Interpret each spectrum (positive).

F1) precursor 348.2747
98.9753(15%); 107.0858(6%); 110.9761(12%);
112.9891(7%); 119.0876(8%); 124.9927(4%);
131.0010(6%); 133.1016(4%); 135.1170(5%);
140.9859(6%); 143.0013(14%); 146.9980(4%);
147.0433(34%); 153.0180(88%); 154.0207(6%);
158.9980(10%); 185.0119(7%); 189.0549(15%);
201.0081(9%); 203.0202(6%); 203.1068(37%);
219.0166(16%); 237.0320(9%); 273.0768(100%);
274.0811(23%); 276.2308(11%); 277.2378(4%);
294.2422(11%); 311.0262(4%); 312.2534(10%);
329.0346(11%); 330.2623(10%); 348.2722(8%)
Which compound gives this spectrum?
Ion formula probably C18H38NO5+. This scan alone may not settle the call. Much of the strong signal is not assigned to this ion. It comes off at 235 s.

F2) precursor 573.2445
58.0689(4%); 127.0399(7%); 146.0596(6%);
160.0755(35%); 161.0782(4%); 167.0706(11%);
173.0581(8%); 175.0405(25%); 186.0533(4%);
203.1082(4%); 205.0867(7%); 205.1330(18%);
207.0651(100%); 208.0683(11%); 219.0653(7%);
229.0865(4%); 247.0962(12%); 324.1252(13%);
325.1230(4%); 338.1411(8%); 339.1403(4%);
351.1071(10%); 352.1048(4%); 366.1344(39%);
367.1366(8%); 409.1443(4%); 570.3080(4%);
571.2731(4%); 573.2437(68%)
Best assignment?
C29H37N2O10+; most likely C29H36N2O10 as [M+H]+. No structure assigned. (p = 0.73). It comes off at 229 s.
Assigned peaks: 127.0399 C6H7O3+ | 146.0596 C9H8NO+ | 160.0755 C10H10NO+ | 167.0706 C9H11O3+ | 205.0867 C12H13O3+ | 205.1330 C12H17N2O+ | 207.0651 C11H11O4+ | 219.0653 C12H11O4+ | 229.0865 C14H13O3+ | 247.0962 C14H15O4+ | 351.1071 C17H19O8+ | 366.1344 C21H20NO5+ | 573.2437 precursor

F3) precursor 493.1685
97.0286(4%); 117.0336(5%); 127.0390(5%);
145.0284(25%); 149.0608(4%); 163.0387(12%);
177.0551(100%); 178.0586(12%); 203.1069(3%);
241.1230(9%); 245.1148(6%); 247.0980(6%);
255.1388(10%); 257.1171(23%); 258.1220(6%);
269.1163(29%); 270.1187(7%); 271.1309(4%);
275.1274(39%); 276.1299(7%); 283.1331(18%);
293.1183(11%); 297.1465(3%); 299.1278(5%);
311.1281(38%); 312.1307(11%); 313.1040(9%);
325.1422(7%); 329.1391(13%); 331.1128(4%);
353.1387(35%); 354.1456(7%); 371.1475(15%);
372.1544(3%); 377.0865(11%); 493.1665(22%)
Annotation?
C22H30NaO11+; most likely C22H30O11 as [M+Na]+. No structure assigned. This scan alone may not settle the call. (p = 0.84). It comes off at 262 s.
Assigned peaks: 117.0336 C8H5O+ | 127.0390 C6H7O3+ | 145.0284 C9H5O2+ | 149.0608 C9H9O2+ | 163.0387 C9H7O3+ | 177.0551 C10H9O3+ | 241.1230 C16H17O2+ | 245.1148 C13H18NaO3+ | 255.1388 C17H19O2+ | 257.1171 C16H17O3+ | 269.1163 C15H18NaO3+ | 275.1274 C16H19O4+ | 283.1331 C18H19O3+ | 293.1183 C19H17O3+ | 299.1278 C18H19O4+ (loss of C4H11NaO7) | 311.1281 C19H19O4+ (loss of C3H11NaO7) | 325.1422 C18H22NaO4+ (loss of C4H8O7) | 329.1391 C19H21O5+ (loss of C3H9NaO6) | 353.1387 C21H21O5+ (loss of CH9NaO6) | 371.1475 C19H24NaO6+ (loss of C3H6O5) | 493.1665 precursor

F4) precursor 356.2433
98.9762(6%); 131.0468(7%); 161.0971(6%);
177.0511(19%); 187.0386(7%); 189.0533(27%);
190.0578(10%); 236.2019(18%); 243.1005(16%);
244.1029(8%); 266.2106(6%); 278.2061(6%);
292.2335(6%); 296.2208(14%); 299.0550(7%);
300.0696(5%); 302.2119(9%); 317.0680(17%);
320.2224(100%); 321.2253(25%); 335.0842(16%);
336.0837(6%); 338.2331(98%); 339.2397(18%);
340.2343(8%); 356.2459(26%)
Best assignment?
C19H34NO5+; most likely C19H33NO5 as [M+H]+. No structure assigned. (p = 0.78). It comes off at 265 s.
Assigned peaks: 161.0971 C11H13O+ (loss of C8H21NO4) | 236.2019 C15H26NO+ (loss of C4H8O4) | 302.2119 C19H28NO2+ (loss of 3 H2O) | 320.2224 C19H30NO3+ (loss of 2 H2O) | 338.2331 C19H32NO4+ (loss of H2O) | 356.2459 precursor

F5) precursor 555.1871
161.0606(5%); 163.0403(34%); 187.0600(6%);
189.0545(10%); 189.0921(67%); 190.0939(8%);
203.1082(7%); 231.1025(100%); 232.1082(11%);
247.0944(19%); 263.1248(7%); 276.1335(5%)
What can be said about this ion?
Ion formula probably C29H31O11+. This ion alone may not settle the call. (p = 0.88). It comes off at 254 s.
Assigned peaks: 161.0606 C10H9O2+ | 163.0403 C9H7O3+ | 187.0600 C8H11O5+ | 189.0545 C11H9O3+ | 189.0921 C12H13O2+ | 231.1025 C14H15O3+

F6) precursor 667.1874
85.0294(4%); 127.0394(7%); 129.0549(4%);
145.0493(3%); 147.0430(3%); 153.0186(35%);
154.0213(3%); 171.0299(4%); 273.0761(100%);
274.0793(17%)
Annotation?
[M+H]+ of C30H34O17; probably 6''-O-Malonylnaringin, CC1OC(OC2C(Oc3cc(O)c4c(c3)OC(c3ccc(O)cc3)CC4=O)OC(COC(=O)CC(=O)O)C(O)C2O)C(O)C(O)C1O or a near isomer. Likely class: Flavonoids. (p = 0.72). It comes off at 257 s.
Assigned peaks: 127.0394 C6H7O3+ | 129.0549 C6H9O3+ | 153.0186 C7H5O4+ | 273.0761 C15H13O5+
Possible structures for C30H34O17 [M+H]+ (probability): 6''-O-Malonylnaringin, CC1OC(OC2C(Oc3cc(O)c4c(c3)OC(c3ccc(O)cc3)CC4=O)OC(COC(=O)CC(=O)O)C(O)C2O)C(O)C(O)C1O (0.72) | none of these (0.28)

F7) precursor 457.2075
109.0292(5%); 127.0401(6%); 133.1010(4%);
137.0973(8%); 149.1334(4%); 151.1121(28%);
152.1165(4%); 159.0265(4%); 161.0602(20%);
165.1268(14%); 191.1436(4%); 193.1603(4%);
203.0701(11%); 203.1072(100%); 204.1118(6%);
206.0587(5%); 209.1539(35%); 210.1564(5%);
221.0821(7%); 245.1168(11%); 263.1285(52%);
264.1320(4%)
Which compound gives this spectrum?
Ion formula probably C22H33O10+. (p = 0.66). It comes off at 254 s.
Assigned peaks: 109.0292 C6H5O2+ | 127.0401 C6H7O3+ | 133.1010 C10H13+ | 137.0973 C9H13O+ | 149.1334 C11H17+ | 151.1121 C10H15O+ | 161.0602 C10H9O2+ | 165.1268 C11H17O+ | 203.0701 C12H11O3+ | 203.1072 C13H15O2+ | 209.1539 C13H21O2+ | 221.0821 C12H13O4+ | 245.1168 C15H17O3+ | 263.1285 C15H19O4+ (loss of C7H14O6)

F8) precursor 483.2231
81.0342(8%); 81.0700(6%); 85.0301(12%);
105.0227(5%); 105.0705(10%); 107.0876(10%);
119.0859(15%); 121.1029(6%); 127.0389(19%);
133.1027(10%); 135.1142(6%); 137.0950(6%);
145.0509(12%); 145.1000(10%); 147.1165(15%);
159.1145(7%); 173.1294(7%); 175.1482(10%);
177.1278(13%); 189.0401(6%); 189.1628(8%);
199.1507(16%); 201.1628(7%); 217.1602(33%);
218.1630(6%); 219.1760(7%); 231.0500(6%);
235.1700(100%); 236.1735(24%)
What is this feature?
Ion formula probably C24H35O10+. This ion alone may not settle the call. (p = 0.89). It comes off at 270 s.
Assigned peaks: 81.0342 C5H5O+ | 81.0700 C6H9+ | 105.0705 C8H9+ | 119.0859 C9H11+ | 127.0389 C6H7O3+ | 147.1165 C11H15+ | 175.1482 C13H19+ | 177.1278 C12H17O+ | 189.0401 C7H9O6+ | 231.0500 C9H11O7+ | 235.1700 C15H23O2+

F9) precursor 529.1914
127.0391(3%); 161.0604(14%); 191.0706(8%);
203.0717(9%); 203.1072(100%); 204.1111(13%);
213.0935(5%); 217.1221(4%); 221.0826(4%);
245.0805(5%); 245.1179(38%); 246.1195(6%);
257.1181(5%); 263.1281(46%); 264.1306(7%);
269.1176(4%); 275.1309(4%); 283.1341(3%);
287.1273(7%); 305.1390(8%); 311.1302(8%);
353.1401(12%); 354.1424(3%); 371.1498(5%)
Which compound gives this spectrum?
Ion formula probably C24H33O13+. (p = 0.67). It comes off at 269 s.
Assigned peaks: 161.0604 C10H9O2+ | 191.0706 C11H11O3+ | 203.0717 C12H11O3+ | 203.1072 C13H15O2+ | 217.1221 C14H17O2+ | 245.0805 C14H13O4+ | 245.1179 C15H17O3+ | 257.1181 C16H17O3+ | 263.1281 C15H19O4+ | 269.1176 C17H17O3+ | 287.1273 C17H19O4+ | 305.1390 C17H21O5+ | 353.1401 C21H21O5+ (loss of C3H12O8) | 371.1498 C21H23O6+ (loss of C3H10O7)

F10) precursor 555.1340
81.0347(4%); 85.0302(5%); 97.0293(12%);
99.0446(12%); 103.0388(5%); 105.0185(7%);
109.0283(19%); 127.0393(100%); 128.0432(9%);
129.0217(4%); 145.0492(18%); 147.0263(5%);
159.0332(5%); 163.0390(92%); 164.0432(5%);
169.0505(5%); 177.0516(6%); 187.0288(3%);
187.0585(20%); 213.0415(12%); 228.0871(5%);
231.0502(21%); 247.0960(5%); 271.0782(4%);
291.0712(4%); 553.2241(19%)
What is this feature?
By mass alone: 127.0393 C6H7O3+, 109.0283 C6H5O2+, 105.0185 C3H5O4+, 103.0388 C4H7O3+, 99.0446 C5H7O2+. No formula scored well. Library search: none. It comes off at 231 s.

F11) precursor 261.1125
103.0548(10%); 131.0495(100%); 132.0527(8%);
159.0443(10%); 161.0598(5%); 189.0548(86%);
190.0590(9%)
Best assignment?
Tentatively Isomeranzin, COc1ccc2ccc(=O)oc2c1CC(=O)C(C)C or a related isomer (C15H16O4, [M+H]+). Likely class: Coumarins and derivatives. (p = 0.56). It comes off at 243 s.
Assigned peaks: 103.0548 C8H7+ (loss of C7H10O4) | 131.0495 C9H7O+ (loss of C6H10O3) | 159.0443 C10H7O2+ (loss of C5H10O2) | 161.0598 C10H9O2+ (loss of C5H8O2) | 189.0548 C11H9O3+ (loss of C4H8O)
Possible structures (probability): Meranzin, COc1ccc2ccc(=O)oc2c1CC(O)C(C)(C)O as [M+H-H2O]+ (0.13) | Isomeranzin, COc1ccc2ccc(=O)oc2c1CC(=O)C(C)C as [M+H]+ (0.09) | Meranzin, COc1ccc2ccc(=O)oc2c1CC1OC1(C)C as [M+H]+ (0.08) | none of these (0.70)

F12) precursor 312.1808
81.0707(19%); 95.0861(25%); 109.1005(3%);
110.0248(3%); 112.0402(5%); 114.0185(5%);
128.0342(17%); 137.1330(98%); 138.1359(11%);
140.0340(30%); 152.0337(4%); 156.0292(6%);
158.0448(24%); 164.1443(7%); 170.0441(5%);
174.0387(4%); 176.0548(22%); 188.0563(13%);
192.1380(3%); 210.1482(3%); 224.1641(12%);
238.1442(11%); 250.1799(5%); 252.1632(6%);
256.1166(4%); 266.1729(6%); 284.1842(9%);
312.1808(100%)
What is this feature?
C16H26NO5+; most likely C16H25NO5 as [M+H]+. No structure assigned. (p = 0.76). It comes off at 252 s.
Assigned peaks: 81.0707 C6H9+ | 95.0861 C7H11+ | 112.0402 C5H6NO2+ | 114.0185 C4H4NO3+ (loss of C12H22O2) | 128.0342 C5H6NO3+ (loss of C11H20O2) | 137.1330 C10H17+ (loss of C6H9NO5) | 140.0340 C6H6NO3+ (loss of C10H20O2) | 152.0337 C7H6NO3+ (loss of C9H20O2) | 156.0292 C6H6NO4+ (loss of C10H20O) | 158.0448 C6H8NO4+ (loss of C10H18O) | 164.1443 C11H18N+ (loss of C5H8O5) | 176.0548 C6H10NO5+ (loss of C10H16) | 188.0563 C7H10NO5+ (loss of C9H16) | 224.1641 C13H22NO2+ (loss of C3H4O3) | 238.1442 C13H20NO3+ (loss of C3H6O2) | 250.1799 C15H24NO2+ (loss of CH2O3) | 312.1808 precursor

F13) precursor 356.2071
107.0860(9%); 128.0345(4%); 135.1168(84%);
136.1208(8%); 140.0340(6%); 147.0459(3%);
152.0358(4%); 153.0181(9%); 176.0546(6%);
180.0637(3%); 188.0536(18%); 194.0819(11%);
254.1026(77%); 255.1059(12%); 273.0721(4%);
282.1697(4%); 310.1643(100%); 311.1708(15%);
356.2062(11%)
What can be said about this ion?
C18H30NO6+; most likely C18H29NO6 as [M+H]+. No structure assigned. (p = 0.77). It comes off at 234 s.
Assigned peaks: 107.0860 C8H11+ | 135.1168 C10H15+ | 140.0340 C6H6NO3+ | 153.0181 C7H5O4+ | 194.0819 C10H12NO3+ (loss of C8H18O3) | 254.1026 C12H16NO5+ (loss of C6H14O) | 356.2062 precursor

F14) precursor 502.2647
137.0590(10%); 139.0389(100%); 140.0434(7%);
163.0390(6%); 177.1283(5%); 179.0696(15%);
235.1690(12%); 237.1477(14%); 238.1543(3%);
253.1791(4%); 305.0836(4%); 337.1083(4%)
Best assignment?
Ion formula probably C24H40NO10+. (p = 0.56). It comes off at 249 s.
Assigned peaks: 139.0389 C7H7O3+ | 163.0390 C9H7O3+ | 177.1283 C12H17O+ | 235.1690 C15H23O2+

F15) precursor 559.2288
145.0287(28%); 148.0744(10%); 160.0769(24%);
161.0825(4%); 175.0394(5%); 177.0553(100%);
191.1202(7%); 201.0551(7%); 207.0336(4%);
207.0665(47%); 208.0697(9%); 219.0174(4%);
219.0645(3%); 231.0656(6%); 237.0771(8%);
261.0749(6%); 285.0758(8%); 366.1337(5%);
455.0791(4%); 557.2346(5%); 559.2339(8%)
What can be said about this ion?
Ion formula probably C28H35N2O10+. (p = 0.54). It comes off at 228 s.
Assigned peaks: 145.0287 C9H5O2+ | 160.0769 C10H10NO+ | 175.0394 C10H7O3+ | 177.0553 C10H9O3+ | 201.0551 C12H9O3+ | 207.0665 C11H11O4+ | 231.0656 C13H11O4+ | 237.0771 C12H13O5+ | 285.0758 C16H13O5+ | 366.1337 C21H20NO5+ (loss of C7H15NO5) | 559.2339 precursor

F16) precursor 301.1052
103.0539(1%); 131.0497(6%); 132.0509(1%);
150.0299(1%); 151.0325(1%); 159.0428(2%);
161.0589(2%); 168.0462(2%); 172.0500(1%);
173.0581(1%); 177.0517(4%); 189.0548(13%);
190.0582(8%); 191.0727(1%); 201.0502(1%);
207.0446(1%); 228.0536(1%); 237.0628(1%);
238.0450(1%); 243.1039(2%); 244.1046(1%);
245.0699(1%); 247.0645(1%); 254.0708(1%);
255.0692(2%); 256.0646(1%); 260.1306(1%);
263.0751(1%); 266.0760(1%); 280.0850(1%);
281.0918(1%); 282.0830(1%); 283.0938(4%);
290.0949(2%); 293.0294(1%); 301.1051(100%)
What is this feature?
[M+Na]+ of C15H18O5; best candidate, uncertain: Meranzin, COc1ccc2ccc(=O)oc2c1CC(O)C(C)(C)O. Likely class: Coumarins and derivatives. (p = 0.64). It comes off at 258 s.
Assigned peaks: 103.0539 C8H7+ (loss of C7H11NaO5) | 131.0497 C9H7O+ (loss of C6H11NaO4) | 159.0428 C8H8NaO2+ (loss of C7H10O3) | 172.0500 C9H9NaO2+• | 173.0581 C9H10NaO2+ (loss of C6H8O3) | 177.0517 C8H10NaO3+ (loss of C7H8O2) | 189.0548 C11H9O3+ (loss of C4H9NaO2) | 283.0938 C15H16NaO4+ (loss of H2O) | 301.1051 precursor
Possible structures for C15H18O5 [M+Na]+ (probability): Meranzin, COc1ccc2ccc(=O)oc2c1CC(O)C(C)(C)O (0.64) | none of these (0.36)

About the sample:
Source given for the study: food metagenome
Instrument: maXis
Preparation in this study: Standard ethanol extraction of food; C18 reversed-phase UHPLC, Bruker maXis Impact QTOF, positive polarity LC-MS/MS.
Run details: method: C18 UHPLC, positive mode, maXis Impact; extract: ethanol; material: Grapefruit_peel
Data set: GFOP - Food - plate26 fruit/veg mixed
MassIVE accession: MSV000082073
